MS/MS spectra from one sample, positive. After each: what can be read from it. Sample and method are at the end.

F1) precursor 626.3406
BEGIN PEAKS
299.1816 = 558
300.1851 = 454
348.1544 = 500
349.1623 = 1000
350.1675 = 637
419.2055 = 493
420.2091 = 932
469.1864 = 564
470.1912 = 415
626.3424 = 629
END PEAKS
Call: No annotation. RT 1059 s.

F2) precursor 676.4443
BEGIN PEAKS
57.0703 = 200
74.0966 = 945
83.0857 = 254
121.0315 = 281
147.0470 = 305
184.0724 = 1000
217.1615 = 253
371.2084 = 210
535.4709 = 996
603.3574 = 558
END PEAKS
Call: Tentative formulas, best first: C35H66NO9S+ (93% of fragment height). By mass alone: 83.0857 C6H11+, 74.0966 C4H12N+, 57.0703 C4H9+. RT 1059 s.

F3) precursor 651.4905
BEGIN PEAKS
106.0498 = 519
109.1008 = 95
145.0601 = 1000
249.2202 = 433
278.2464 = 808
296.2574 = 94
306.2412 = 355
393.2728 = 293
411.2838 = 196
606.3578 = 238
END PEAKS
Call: Fragment formulas: 278.2464 C18H32NO+, 145.0601 C5H9N2O3+, 106.0498 C3H8NO3+. Ion C37H67N2O7+, likely [M+H]+ of C37H66N2O7; structure open. Class: Carboxylic acids and derivatives. RT 1062 s.

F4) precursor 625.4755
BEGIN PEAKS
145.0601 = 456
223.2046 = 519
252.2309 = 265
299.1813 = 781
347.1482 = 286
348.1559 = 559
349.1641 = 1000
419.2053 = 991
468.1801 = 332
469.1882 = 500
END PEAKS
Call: Ion formula C35H65N2O7+; adduct and structure open. This scan alone may not settle the call. Some main peaks are unassigned, so the spectrum may be mixed. RT 1062 s.

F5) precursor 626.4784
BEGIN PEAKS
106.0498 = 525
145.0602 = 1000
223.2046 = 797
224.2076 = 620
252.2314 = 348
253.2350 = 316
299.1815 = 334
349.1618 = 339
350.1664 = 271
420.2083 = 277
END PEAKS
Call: Ion C35H65N2O7+, likely [M+H]+ of C35H64N2O7; structure open. Class: Carboxylic acids and derivatives. The selected precursor is its M+1 isotope peak. RT 1064 s.

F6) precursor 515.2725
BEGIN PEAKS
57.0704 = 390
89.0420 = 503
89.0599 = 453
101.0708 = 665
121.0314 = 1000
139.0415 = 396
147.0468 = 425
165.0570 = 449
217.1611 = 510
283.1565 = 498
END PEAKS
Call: By mass alone: 101.0708 C4H9N2O+, 89.0599 C4H9O2+, 57.0704 C4H9+. RT 1066 s.

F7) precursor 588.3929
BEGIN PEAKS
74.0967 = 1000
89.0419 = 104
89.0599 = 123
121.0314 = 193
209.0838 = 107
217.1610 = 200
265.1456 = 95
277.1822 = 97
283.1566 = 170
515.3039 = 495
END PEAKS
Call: By mass alone: 89.0599 C4H9O2+, 74.0967 C4H12N+. RT 1067 s.

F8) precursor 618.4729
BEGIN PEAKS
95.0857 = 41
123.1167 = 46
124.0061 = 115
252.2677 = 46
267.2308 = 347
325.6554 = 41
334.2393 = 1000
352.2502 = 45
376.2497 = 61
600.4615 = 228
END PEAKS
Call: Main product ions: 267.2308 C17H31O2+, 124.0061 C2H6NO3S+. Ion formula C34H68NO6S+; adduct and structure open. RT 1069 s.

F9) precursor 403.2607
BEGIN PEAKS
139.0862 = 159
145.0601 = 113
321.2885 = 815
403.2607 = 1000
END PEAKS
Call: Tentative formulas, best first: C20H39N2O4S+ (76% of fragment height). Top candidate: [M+H]+ of C20H38N2O4S. If C20H39N2O4S+: fragment formulas: 321.2885 C20H37N2O+, 145.0601 C5H9N2O3+, 139.0862 C7H11N2O+. RT 1078 s.

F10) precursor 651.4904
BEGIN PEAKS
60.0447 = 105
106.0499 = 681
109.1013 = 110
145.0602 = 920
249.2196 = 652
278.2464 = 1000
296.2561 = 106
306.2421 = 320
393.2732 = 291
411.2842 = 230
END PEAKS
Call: Peaks explained: 145.0602 C5H9N2O3+, 106.0499 C3H8NO3+. Ion C37H67N2O7+, likely [M+H]+ of C37H66N2O7; structure open. Class: Carboxylic acids and derivatives. RT 1084 s.

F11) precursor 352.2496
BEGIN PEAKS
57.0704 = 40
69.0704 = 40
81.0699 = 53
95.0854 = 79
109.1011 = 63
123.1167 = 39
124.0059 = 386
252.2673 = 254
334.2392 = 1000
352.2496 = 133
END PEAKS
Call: Fragment formulas: 124.0059 C2H6NO3S+, 95.0854 C7H11+. Ion C17H38NO4S+, likely [M+H]+ of C17H37NO4S; structure open. RT 1085 s.

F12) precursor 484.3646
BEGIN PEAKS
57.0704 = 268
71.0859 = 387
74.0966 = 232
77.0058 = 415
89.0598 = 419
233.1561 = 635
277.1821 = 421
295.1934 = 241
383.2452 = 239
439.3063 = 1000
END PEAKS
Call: By mass alone: 89.0598 C4H9O2+, 74.0966 C4H12N+, 71.0859 C5H11+, 57.0704 C4H9+. RT 1087 s.

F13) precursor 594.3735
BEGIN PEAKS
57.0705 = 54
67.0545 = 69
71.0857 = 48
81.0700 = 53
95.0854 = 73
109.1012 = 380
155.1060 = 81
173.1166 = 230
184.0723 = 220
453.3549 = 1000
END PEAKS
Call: Fragments: 173.1166 C9H17O3+, 109.1012 C8H13+. Ion formula C29H57NO9P+; adduct and structure open. RT 1099 s.

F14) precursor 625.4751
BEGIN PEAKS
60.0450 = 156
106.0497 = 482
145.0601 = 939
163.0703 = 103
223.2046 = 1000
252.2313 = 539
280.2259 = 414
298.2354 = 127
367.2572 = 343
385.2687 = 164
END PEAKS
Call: Assigned ions: 223.2046 C15H27O+, 145.0601 C5H9N2O3+. Ion C35H65N2O7+, likely [M+H]+ of C35H64N2O7; structure open. Class: Carboxylic acids and derivatives. RT 1104 s.
Chance of each structure for C35H64N2O7 [M+H]+: CC(C)CCCCCCCC=CCCC(=O)OC(CCCCCCCCCC(C)C)CC(=O)NCC(=O)NC(CO)C(=O)O (in silico): 6%; CCCCCC=CCCCCCCCC(=O)OC(CCCCCCC)CCCCCCC(=O)NCC(=O)NC(CO)C(=O)O: 5%; none of these: 89%

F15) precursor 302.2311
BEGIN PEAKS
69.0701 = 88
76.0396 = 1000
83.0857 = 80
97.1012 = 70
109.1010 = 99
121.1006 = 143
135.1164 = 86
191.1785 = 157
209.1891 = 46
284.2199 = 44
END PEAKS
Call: Peaks explained: 191.1785 C14H23+, 121.1006 C9H13+, 109.1010 C8H13+, 76.0396 C2H6NO2+. Tentatively the lipid FA 14:0;O amide of glycine (C16H31NO4, [M+H]+). RT 1108 s.

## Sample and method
Source: Polaribacter dokdonensis
MS platform: Q Exactive Plus
Preparation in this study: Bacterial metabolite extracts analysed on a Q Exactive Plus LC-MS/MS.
Setting: Wadden Sea isolate
Material: bacterial metabolite extract
Dataset: microbeMASST submission MPI Bremen
Accession: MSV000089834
